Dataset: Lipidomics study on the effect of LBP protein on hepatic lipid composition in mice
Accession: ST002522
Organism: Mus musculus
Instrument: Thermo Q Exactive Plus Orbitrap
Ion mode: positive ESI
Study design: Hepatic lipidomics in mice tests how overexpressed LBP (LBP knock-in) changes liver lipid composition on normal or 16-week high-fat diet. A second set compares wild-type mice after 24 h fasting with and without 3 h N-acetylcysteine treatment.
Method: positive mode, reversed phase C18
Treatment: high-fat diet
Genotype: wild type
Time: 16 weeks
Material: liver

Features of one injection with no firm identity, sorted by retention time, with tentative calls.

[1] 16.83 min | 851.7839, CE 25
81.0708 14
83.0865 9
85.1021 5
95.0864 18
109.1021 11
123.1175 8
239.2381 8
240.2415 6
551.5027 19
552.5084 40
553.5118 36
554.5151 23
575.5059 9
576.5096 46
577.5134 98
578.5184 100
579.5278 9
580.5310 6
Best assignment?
Small ions: 123.1175 C9H15+, 109.1021 C8H13+, 95.0864 C7H11+, 85.1021 C6H13+, 83.0865 C6H11+, 81.0708 C6H9+. No confident formula. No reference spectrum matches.

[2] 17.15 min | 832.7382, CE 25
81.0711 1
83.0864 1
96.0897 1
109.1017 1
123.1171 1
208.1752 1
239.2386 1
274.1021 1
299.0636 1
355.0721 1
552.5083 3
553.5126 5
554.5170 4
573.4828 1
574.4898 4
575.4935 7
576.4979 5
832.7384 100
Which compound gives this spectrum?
Small ions: 109.1017 C8H13+, 83.0864 C6H11+, 81.0711 C6H9+. No confident formula. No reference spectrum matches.

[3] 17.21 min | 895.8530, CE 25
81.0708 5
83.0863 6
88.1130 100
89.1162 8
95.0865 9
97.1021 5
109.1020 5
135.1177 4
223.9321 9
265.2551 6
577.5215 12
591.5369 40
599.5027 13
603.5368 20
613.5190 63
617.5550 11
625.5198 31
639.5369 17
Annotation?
Ion formula probably C56H112NO6+. What was isolated is the M+1 isotope of that ion. The spectrum may be mixed.

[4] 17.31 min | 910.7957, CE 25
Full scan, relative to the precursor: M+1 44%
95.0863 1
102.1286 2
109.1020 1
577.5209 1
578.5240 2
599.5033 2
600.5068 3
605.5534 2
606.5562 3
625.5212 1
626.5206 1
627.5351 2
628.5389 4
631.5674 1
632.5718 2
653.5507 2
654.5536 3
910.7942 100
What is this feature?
Composition C57H106NaO6+; not identified further. What was isolated is the M+1 isotope of that ion.

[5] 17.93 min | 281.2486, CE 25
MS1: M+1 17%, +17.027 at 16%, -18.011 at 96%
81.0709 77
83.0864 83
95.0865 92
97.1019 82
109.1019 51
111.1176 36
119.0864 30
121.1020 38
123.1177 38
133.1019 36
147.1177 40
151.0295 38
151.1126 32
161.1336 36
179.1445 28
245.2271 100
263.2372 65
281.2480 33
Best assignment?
Losses from the precursor: 2 H2O to 245.2271. Composition C18H33O2+; not identified further. Class: Fatty Acyls.

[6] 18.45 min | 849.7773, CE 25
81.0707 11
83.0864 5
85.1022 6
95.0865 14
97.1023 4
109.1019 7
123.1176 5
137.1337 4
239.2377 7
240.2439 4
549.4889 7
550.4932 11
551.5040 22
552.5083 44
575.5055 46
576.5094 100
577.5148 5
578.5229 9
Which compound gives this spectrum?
Composition C53H102NO6+; not identified further. What was isolated is the M+1 isotope of that ion.

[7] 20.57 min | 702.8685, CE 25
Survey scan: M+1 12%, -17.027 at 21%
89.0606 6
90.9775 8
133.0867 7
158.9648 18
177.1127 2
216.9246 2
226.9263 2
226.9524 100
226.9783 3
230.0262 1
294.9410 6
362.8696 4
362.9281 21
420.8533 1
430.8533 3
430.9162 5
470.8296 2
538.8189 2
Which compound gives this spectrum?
Small ions: 133.0867 C6H13O3+, 89.0606 C4H9O2+. No confident formula. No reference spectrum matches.

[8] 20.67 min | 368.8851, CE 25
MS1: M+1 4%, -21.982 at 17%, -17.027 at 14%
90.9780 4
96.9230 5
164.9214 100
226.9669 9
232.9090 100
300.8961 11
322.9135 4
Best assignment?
Likely inorganic or metal-containing ion.

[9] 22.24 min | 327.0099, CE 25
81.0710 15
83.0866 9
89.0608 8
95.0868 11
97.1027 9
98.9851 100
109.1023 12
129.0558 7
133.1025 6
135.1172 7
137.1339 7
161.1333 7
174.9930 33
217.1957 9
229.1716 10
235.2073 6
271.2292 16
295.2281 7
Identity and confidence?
Ion C9H19Cl3O4P+, likely [M+H]+ of C9H18Cl3O4P; structure open. The spectrum may be mixed.

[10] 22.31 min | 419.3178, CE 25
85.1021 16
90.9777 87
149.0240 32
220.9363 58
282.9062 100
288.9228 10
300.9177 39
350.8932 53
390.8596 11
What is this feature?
Composition C26H43O4+; not identified further. Much of the strong signal is not assigned to this ion. The spectrum may be mixed.

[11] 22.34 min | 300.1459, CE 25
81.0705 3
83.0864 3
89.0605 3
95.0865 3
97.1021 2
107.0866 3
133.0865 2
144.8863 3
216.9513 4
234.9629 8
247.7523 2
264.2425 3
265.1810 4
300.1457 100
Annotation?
Ion formula probably C14H22NO6+. The call may need more than this one scan. The spectrum may be mixed.

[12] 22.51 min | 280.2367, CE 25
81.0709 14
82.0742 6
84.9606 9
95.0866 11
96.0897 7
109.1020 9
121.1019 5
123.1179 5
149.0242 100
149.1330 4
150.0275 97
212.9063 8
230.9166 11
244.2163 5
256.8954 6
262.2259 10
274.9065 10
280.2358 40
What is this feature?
Composition C18H31O2+; not identified further. What was isolated is the M+1 isotope of that ion. The spectrum may be mixed.

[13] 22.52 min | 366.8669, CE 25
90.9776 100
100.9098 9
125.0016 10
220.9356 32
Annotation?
Likely inorganic or metal-containing ion.

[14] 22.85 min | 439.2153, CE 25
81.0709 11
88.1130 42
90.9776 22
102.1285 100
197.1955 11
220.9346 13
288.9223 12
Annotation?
Small ions: 102.1285 C6H16N+, 88.1130 C5H14N+, 81.0709 C6H9+. Ranked ion formulas (unconfirmed): C27H27N4O2+, score 0.09. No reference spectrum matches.

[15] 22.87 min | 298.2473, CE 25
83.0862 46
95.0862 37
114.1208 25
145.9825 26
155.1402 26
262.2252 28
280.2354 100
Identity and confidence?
Composition C18H33O3+; not identified further. What was isolated is the M+1 isotope of that ion. The spectrum may be mixed.

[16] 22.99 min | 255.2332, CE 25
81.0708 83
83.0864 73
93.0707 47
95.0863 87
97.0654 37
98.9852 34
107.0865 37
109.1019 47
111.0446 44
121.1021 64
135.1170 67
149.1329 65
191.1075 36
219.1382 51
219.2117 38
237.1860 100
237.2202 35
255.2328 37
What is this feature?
Losses from the precursor: 2 H2O to 219.2117. Composition C16H31O2+; not identified further. The spectrum may be mixed.

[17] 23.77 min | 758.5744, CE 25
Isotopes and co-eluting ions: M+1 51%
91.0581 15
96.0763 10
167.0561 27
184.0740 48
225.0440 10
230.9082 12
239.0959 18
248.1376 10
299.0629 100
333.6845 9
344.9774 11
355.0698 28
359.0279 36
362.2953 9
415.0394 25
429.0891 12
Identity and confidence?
Composition C42H81NO8P+; not identified further. This scan alone may not settle the call.

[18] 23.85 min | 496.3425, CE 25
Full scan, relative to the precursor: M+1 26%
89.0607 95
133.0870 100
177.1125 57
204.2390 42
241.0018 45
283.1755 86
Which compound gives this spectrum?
Composition C24H51NO7P+; not identified further.

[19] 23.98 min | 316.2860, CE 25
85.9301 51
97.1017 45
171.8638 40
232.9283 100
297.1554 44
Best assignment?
Composition C18H38NO3+; not identified further. Much of the strong signal is not assigned to this ion. The spectrum may be mixed.
